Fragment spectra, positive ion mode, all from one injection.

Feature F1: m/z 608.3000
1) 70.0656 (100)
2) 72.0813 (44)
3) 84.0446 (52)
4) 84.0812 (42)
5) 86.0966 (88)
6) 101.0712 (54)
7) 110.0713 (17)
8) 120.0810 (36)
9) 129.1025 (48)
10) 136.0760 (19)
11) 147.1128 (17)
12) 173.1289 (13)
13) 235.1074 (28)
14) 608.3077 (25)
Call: Low-mass fragments fit 173.1289 C8H17N2O2+, 147.1128 C6H15N2O2+, 136.0760 C8H10NO+, 120.0810 C8H10N+, 110.0713 C5H8N3+, 101.0712 C4H9N2O+, 86.0966 C5H12N+, 84.0812 C5H10N+, 84.0446 C4H6NO+, 72.0813 C4H10N+, 70.0656 C4H8N+. Tentative formulas, best first: C30H46N3O8S+ 0.14. It comes off at 159 s.

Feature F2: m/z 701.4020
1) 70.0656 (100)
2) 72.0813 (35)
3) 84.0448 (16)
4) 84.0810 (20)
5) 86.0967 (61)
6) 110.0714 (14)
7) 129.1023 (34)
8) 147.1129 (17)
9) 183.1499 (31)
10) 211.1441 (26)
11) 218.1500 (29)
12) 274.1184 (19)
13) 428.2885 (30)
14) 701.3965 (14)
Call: Low-mass fragments fit 147.1129 C6H15N2O2+, 110.0714 C5H8N3+, 86.0967 C5H12N+, 84.0810 C5H10N+, 84.0448 C4H6NO+, 72.0813 C4H10N+, 70.0656 C4H8N+. It comes off at 166 s.

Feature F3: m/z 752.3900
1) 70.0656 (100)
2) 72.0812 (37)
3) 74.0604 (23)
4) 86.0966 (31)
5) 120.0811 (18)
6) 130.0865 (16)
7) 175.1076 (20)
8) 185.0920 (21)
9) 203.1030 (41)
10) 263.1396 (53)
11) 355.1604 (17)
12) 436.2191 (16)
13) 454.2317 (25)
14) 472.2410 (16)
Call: Low-mass fragments fit 130.0865 C6H12NO2+, 120.0811 C8H10N+, 86.0966 C5H12N+, 74.0604 C3H8NO+, 72.0812 C4H10N+, 70.0656 C4H8N+. It comes off at 181 s.

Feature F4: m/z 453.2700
1) 70.0656 (61) (C4H8N+)
2) 72.0812 (25) (C4H10N+)
3) 84.0446 (11) (C4H6NO+)
4) 84.0811 (24) (C5H10N+)
5) 86.0967 (100) (C5H12N+)
6) 110.0715 (15) (C5H8N3+)
7) 120.0810 (41) (C8H10N+)
8) 129.1025 (25)
9) 130.0865 (5) (C6H12NO2+)
10) 136.0757 (12) (C8H10NO+)
11) 146.0813 (4) (C6H12NO3+)
12) 241.1165 (12) (C9H18N2NaO4+)
13) 340.1855 (26) (C14H27N3NaO5+)
14) 453.2705 (46) (precursor)
Call: Tentative composition C20H38N4NaO6+. This ion alone may not settle the call. It comes off at 188 s.

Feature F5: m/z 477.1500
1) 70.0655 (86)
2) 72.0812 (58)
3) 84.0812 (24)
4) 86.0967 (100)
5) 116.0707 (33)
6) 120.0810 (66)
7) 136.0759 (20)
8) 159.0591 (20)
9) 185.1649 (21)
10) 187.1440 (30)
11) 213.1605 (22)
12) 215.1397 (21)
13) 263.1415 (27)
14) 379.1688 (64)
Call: Low-mass fragments fit 136.0759 C8H10NO+, 120.0810 C8H10N+, 116.0707 C5H10NO2+, 86.0967 C5H12N+, 84.0812 C5H10N+, 72.0812 C4H10N+, 70.0655 C4H8N+. It comes off at 206 s.

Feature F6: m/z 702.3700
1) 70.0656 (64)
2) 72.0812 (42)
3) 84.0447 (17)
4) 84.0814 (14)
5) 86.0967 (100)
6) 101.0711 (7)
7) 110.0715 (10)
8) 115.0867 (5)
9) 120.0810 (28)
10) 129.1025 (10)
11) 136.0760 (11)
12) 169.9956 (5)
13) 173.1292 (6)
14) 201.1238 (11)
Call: Low-mass fragments fit 173.1292 C8H17N2O2+, 136.0760 C8H10NO+, 120.0810 C8H10N+, 115.0867 C5H11N2O+, 110.0715 C5H8N3+, 101.0711 C4H9N2O+, 86.0967 C5H12N+, 84.0814 C5H10N+, 84.0447 C4H6NO+, 72.0812 C4H10N+, 70.0656 C4H8N+. It comes off at 220 s.

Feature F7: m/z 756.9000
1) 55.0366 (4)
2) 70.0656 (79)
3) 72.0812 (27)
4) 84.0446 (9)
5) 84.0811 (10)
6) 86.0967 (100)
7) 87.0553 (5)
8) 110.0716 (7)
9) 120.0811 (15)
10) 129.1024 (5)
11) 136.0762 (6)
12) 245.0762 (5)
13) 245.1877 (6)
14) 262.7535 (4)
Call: Low-mass fragments fit 136.0762 C8H10NO+, 120.0811 C8H10N+, 110.0716 C5H8N3+, 87.0553 C3H7N2O+, 86.0967 C5H12N+, 84.0811 C5H10N+, 84.0446 C4H6NO+, 72.0812 C4H10N+, 70.0656 C4H8N+. It comes off at 226 s.

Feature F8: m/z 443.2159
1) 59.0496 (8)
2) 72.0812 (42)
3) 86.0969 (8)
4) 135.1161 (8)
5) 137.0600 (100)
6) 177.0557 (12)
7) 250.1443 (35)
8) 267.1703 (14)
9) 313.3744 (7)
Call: Low-mass fragments fit 86.0969 C5H12N+, 72.0812 C4H10N+, 59.0496 C3H7O+. It comes off at 254 s.

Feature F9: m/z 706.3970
1) 70.0656 (100) (C4H8N+)
2) 71.0689 (7)
3) 72.0811 (25) (C4H10N+)
4) 81.0703 (7) (C6H9+)
5) 84.0445 (8) (C4H6NO+)
6) 84.0811 (28) (C5H10N+)
7) 86.0967 (92) (C5H12N+)
8) 120.0810 (21) (C8H10N+)
9) 129.1023 (25)
10) 162.0552 (23) (C9H8NO2+)
11) 183.1494 (48) (C10H19N2O+)
12) 208.0611 (9) (C10H10NO4+)
13) 211.1445 (21) (C11H19N2O2+)
14) 336.3258 (9) (C22H42NO+)
Call: Tentative composition C42H52N5O5+. It comes off at 264 s.

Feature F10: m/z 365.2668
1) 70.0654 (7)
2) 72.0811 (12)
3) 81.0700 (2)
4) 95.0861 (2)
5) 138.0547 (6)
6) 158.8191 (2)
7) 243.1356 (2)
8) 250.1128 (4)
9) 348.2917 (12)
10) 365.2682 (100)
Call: Low-mass fragments fit 95.0861 C7H11+, 81.0700 C6H9+, 72.0811 C4H10N+, 70.0654 C4H8N+. It comes off at 271 s.

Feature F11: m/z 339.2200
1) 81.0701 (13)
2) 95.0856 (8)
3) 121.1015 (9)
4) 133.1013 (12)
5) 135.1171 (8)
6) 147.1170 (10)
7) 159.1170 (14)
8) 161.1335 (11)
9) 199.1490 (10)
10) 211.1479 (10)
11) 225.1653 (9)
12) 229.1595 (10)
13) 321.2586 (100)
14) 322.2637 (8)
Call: Low-mass fragments fit 161.1335 C12H17+, 159.1170 C12H15+, 147.1170 C11H15+, 135.1171 C10H15+, 133.1013 C10H13+, 121.1015 C9H13+, 95.0856 C7H11+, 81.0701 C6H9+. It comes off at 309 s.

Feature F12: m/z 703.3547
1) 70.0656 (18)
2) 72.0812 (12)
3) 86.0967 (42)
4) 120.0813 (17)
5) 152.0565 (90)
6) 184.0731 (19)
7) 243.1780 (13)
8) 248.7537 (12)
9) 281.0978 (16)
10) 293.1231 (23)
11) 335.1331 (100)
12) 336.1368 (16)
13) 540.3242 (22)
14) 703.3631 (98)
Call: Tentative composition C33H53N5NaO8S+. The selected precursor is its M+1 isotope peak. It comes off at 354 s.

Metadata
Sample origin: Mus musculus
MS platform: Q Exactive
Preparation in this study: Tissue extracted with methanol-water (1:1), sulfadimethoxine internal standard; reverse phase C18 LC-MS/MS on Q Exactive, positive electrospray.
Extract: methanol-water (1:1)
Method: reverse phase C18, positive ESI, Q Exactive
Title: ABX 3D Mouse Plates 1-16
Accession: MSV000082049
